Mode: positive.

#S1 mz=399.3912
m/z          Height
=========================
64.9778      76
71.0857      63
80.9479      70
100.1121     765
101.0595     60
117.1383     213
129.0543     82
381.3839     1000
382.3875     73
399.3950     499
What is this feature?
Fragments: 381.3839 C24H49N2O+, 117.1383 C6H17N2+, 100.1121 C6H14N+. Tentative composition C24H51N2O2+. Confidence 0.79. Retention time: 330 s.

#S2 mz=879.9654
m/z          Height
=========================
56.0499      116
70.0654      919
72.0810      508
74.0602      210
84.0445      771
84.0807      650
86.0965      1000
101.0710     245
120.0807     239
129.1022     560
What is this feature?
Fragments with one fitting formula: 129.1022 C6H13N2O+, 86.0965 C5H12N+, 84.0807 C5H10N+, 84.0445 C4H6NO+, 70.0654 C4H8N+. Retention time: 333 s.

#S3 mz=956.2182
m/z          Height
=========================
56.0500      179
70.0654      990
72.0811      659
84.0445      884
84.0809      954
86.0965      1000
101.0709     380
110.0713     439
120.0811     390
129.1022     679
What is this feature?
Fragments with one fitting formula: 129.1022 C6H13N2O+, 86.0965 C5H12N+, 84.0809 C5H10N+, 84.0445 C4H6NO+, 70.0654 C4H8N+. Retention time: 338 s.

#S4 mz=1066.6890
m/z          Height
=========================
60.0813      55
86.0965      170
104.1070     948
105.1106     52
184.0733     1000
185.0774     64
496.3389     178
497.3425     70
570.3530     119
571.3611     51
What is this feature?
Tentative composition C52H104N2NaO14P2+. What was isolated is the M+1 isotope of that ion. Confidence 0.83. Retention time: 375 s.

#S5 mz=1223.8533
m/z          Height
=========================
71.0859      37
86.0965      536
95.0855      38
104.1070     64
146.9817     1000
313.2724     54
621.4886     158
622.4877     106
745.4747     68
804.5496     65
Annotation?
Fragments with one fitting formula: 104.1070 C5H14NO+, 86.0965 C5H12N+. Retention time: 411 s.

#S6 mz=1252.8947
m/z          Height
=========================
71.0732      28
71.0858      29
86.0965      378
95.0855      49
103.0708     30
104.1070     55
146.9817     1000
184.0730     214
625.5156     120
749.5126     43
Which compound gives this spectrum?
Fragments with one fitting formula: 104.1070 C5H14NO+, 86.0965 C5H12N+. Retention time: 424 s.

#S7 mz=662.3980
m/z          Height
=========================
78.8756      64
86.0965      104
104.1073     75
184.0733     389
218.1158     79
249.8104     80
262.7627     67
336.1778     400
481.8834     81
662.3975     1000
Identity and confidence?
Candidate ion formulas, none certain: C33H57N3NaO9+ (score 0.30, explains 58%). Fragments with one fitting formula: 104.1073 C5H14NO+, 86.0965 C5H12N+. Retention time: 432 s.

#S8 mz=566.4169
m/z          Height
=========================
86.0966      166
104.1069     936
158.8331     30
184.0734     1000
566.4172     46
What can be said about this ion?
Likely the lipid LPC 21:0 (C29H60NO7P, [M+H]+). Confidence 0.86. Retention time: 477 s.
